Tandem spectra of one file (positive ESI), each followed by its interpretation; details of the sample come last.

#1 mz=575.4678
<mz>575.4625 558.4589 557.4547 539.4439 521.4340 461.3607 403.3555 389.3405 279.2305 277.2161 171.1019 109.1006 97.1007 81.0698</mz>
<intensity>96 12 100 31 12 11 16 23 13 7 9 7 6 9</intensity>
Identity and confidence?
A weak lead: FA 36:5;O3, C36H62O5, [M+H]+. Confidence 0.51. It comes off at 58.1 min.
Peak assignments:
81.0698: C6H9+
97.1007: C7H13+
109.1006: C8H13+
171.1019: C9H15O3+
277.2161: C18H29O2+
279.2305: C18H31O2+
389.3405: C26H45O2+ (C10H18O3 lost)
403.3555: C27H47O2+ (C9H16O3 lost)
461.3607: C29H49O4+ (C7H14O lost)
521.4340: C36H57O2+ (3 H2O lost)
539.4439: C36H59O3+ (2 H2O lost)
557.4547: C36H61O4+ (H2O lost)
575.4625: C36H63O5+ (precursor)

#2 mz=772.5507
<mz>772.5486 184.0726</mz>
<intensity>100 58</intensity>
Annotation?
Probably PC 34:3;O, C42H78NO9P, as [M+H]+. Confidence 0.86. It comes off at 59.1 min.
Peak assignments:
184.0726: C5H15NO4P+
772.5486: C42H79NO9P+ (precursor)

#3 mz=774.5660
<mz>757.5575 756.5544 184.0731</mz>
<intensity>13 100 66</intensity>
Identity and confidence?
Ion C42H81NO9P+, likely [M+H]+ of C42H80NO9P; structure open. Likely class: Glycerophospholipids. Confidence 0.79. It comes off at 58.8 min.
Peak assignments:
184.0731: C5H15NO4P+
756.5544: C42H79NO8P+ (H2O lost)

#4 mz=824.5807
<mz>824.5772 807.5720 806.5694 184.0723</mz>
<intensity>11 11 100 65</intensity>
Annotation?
Probably PC 38:5;O, C46H82NO9P, as [M+H]+. Confidence 0.88. It comes off at 59.4 min.
Peak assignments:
184.0723: C5H15NO4P+
806.5694: C46H81NO8P+ (H2O lost)
824.5772: C46H83NO9P+ (precursor)

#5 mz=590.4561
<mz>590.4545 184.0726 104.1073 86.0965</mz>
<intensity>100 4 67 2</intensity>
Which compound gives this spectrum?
A weak lead: LPC O-24:2, C32H64NO6P, [M+H]+. Confidence 0.67. It comes off at 58.6 min.
Peak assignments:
104.1073: C5H14NO+
184.0726: C5H15NO4P+
590.4545: C32H65NO6P+ (precursor)

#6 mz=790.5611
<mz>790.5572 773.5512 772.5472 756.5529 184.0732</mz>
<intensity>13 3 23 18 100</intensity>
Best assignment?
Ion formula probably C42H81NO10P+. Confidence 0.69. It comes off at 58.8 min.
Peak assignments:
184.0732: C5H15NO4P+
772.5472: C42H79NO9P+ (H2O lost)
790.5572: C42H81NO10P+ (precursor)

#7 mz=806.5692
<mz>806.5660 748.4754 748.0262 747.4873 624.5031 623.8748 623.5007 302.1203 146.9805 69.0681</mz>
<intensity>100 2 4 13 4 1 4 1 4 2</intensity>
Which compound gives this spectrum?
Ion formula probably C46H81NO8P+. It comes off at 61.8 min.

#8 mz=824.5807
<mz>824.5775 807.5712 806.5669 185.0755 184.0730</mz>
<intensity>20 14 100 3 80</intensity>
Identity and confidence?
Probably PC 38:5;O, C46H82NO9P, as [M+H]+. Confidence 0.88. It comes off at 58.9 min.
Peak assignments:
184.0730: C5H15NO4P+
806.5669: C46H81NO8P+ (H2O lost)
824.5775: C46H83NO9P+ (precursor)

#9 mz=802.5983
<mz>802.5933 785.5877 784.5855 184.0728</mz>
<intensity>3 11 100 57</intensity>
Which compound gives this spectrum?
Ion C44H85NO9P+, likely [M+H]+ of C44H84NO9P; structure open. Likely class: Glycerophospholipids. Confidence 0.80. It comes off at 59.9 min.
Peak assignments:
184.0728: C5H15NO4P+
784.5855: C44H83NO8P+ (H2O lost)
802.5933: C44H85NO9P+ (precursor)

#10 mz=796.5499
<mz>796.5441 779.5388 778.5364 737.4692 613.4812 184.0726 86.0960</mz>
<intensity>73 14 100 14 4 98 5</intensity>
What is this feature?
Ion C44H79NO9P+, likely [M+H]+ of C44H78NO9P; structure open. Confidence 0.75. It comes off at 58.4 min.
Peak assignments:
86.0960: C5H12N+
184.0726: C5H15NO4P+
778.5364: C44H77NO8P+ (H2O lost)
796.5441: C44H79NO9P+ (precursor)

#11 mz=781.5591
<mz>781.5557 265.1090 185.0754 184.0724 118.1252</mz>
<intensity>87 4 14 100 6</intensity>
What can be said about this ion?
A weak lead: PC 36:5, C44H78NO8P, [M+H]+. What was isolated is the M+1 isotope of that ion. Confidence 0.65. It comes off at 60.8 min.

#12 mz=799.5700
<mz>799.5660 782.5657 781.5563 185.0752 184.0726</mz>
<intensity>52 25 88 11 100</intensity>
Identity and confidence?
A weak lead: PC 36:4;O, C44H80NO9P, [M+H]+. What was isolated is the M+1 isotope of that ion. Confidence 0.63. It comes off at 59.6 min.

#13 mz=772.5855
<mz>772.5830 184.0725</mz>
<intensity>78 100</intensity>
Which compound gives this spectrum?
Ion C43H83NO8P+, likely [M+H]+ of C43H82NO8P; structure open. Likely class: Glycerophospholipids. Confidence 0.94. It comes off at 61.9 min.
Peak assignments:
184.0725: C5H15NO4P+
772.5830: C43H83NO8P+ (precursor)

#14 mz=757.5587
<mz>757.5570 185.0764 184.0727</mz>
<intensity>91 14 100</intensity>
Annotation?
A weak lead: PC 34:3, C42H78NO8P, [M+H]+. What was isolated is the M+1 isotope of that ion. Confidence 0.65. It comes off at 61.0 min.

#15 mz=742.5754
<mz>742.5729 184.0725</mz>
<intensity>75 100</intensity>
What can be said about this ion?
Ion C42H81NO7P+, likely [M+H]+ of C42H80NO7P; structure open. Likely class: Glycerophospholipids. Confidence 0.91. It comes off at 61.9 min.
Peak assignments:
184.0725: C5H15NO4P+
742.5729: C42H81NO7P+ (precursor)

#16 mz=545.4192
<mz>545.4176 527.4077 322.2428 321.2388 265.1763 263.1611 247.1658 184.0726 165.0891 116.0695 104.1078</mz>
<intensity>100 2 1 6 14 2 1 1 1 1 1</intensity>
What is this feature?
Ion formula probably C32H58NaO5+. Confidence 0.69. It comes off at 58.2 min.
Peak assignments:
165.0891: C8H14NaO2+
247.1658: C14H24NaO2+
263.1611: C14H24NaO3+
265.1763: C14H26NaO3+
321.2388: C18H34NaO3+
527.4077: C32H56NaO4+ (H2O lost)
545.4176: C32H58NaO5+ (precursor)

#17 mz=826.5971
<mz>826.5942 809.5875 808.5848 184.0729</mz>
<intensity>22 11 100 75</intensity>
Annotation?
Ion C46H85NO9P+, likely [M+H]+ of C46H84NO9P; structure open. Confidence 0.85. It comes off at 60.5 min.
Peak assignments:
184.0729: C5H15NO4P+
808.5848: C46H83NO8P+ (H2O lost)
826.5942: C46H85NO9P+ (precursor)

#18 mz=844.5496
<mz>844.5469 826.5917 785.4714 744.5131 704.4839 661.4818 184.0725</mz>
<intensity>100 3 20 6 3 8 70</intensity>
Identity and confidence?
Ion formula probably C46H80NNaO9P+. Confidence 0.64. It comes off at 59.6 min.
Peak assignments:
785.4714: C43H71NaO9P+ (C3H9N lost)
844.5469: C46H80NNaO9P+ (precursor)

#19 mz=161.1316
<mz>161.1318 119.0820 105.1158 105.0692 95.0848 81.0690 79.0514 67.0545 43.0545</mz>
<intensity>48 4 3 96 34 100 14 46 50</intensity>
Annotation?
Ion formula probably C12H17+. This spectrum alone may not be enough to confirm it. Confidence 0.71. It comes off at 60.9 min.
Peak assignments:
43.0545: C3H7+ (C9H10 lost)
67.0545: C5H7+ (C7H10 lost)
81.0690: C6H9+ (C6H8 lost)
95.0848: C7H11+ (C5H6 lost)
105.0692: C8H9+ (C4H8 lost)
161.1318: C12H17+ (precursor)

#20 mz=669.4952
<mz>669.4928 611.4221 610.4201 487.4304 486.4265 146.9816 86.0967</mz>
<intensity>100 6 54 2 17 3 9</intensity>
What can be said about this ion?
A weak lead: SM 30:1;O2, C35H71N2O6P, [M+Na]+. Confidence 0.52. It comes off at 58.5 min.
Peak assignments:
86.0967: C5H12N+
146.9816: C2H5NaO4P+
486.4265: C30H57NNaO2+ (C5H14NO4P lost)
610.4201: C32H62NNaO6P+ (C3H9N lost)
669.4928: C35H71N2NaO6P+ (precursor)

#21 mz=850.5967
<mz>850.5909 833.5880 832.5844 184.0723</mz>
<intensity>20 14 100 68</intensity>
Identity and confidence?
Probably PC 40:6;O, C48H84NO9P, as [M+H]+. Confidence 0.87. It comes off at 60.2 min.
Peak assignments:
184.0723: C5H15NO4P+
832.5844: C48H83NO8P+ (H2O lost)
850.5909: C48H85NO9P+ (precursor)

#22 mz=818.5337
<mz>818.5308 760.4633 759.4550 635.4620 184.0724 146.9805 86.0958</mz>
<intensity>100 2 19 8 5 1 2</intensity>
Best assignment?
A weak lead: PC 36:5;O, C44H78NO9P, [M+Na]+. Another ion of the same compound would help confirm this. Confidence 0.69. It comes off at 58.6 min.
Peak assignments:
86.0958: C5H12N+
146.9805: C2H5NaO4P+
759.4550: C41H69NaO9P+ (C3H9N lost)
760.4633: C41H70NaO9P+•
818.5308: C44H78NNaO9P+ (precursor)

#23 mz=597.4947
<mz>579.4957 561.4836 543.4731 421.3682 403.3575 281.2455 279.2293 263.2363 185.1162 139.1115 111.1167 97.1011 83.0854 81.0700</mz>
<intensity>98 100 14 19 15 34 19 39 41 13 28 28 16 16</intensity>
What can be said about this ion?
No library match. No confident formula. Fragments with one fitting formula: 139.1115 C9H15O+, 111.1167 C8H15+, 97.1011 C7H13+, 83.0854 C6H11+, 81.0700 C6H9+. It comes off at 58.1 min.

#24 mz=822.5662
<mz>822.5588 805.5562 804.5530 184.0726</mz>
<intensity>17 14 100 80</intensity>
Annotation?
Probably PC 38:6;O, C46H80NO9P, as [M+H]+. Confidence 0.82. It comes off at 58.6 min.
Peak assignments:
184.0726: C5H15NO4P+
804.5530: C46H79NO8P+ (H2O lost)
822.5588: C46H81NO9P+ (precursor)

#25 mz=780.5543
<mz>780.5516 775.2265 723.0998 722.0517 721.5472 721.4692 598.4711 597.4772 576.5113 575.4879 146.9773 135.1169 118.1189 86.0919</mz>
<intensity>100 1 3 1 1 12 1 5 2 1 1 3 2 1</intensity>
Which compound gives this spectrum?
Ion formula probably C44H79NO8P+. It comes off at 61.5 min.

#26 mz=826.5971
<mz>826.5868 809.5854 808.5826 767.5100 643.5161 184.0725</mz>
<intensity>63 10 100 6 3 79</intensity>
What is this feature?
Ion C46H85NO9P+, likely [M+H]+ of C46H84NO9P; structure open. Likely class: Glycerophospholipids. Confidence 0.85. It comes off at 59.9 min.
Peak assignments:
184.0725: C5H15NO4P+
808.5826: C46H83NO8P+ (H2O lost)
826.5868: C46H85NO9P+ (precursor)

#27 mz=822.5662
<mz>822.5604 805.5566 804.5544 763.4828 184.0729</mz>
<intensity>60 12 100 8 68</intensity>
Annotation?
Probably PC 38:6;O, C46H80NO9P, as [M+H]+. Confidence 0.82. It comes off at 59.2 min.
Peak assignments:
184.0729: C5H15NO4P+
804.5544: C46H79NO8P+ (H2O lost)
822.5604: C46H81NO9P+ (precursor)

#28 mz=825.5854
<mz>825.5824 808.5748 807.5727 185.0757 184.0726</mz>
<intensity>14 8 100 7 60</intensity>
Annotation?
Probably PC 38:5;O, C46H82NO9P, as [M+H]+. What was isolated is the M+1 isotope of that ion. Confidence 0.77. It comes off at 59.4 min.

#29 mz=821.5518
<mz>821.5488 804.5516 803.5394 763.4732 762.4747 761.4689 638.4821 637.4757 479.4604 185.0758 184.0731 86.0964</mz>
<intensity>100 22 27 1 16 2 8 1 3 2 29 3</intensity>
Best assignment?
Ion formula probably C44H80NNaO9P+. What was isolated is the M+1 isotope of that ion. Confidence 0.78. It comes off at 58.4 min.

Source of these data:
Sample origin: Homo sapiens
Mass spectrometer: 6545 Q-TOF LC/MS
Project: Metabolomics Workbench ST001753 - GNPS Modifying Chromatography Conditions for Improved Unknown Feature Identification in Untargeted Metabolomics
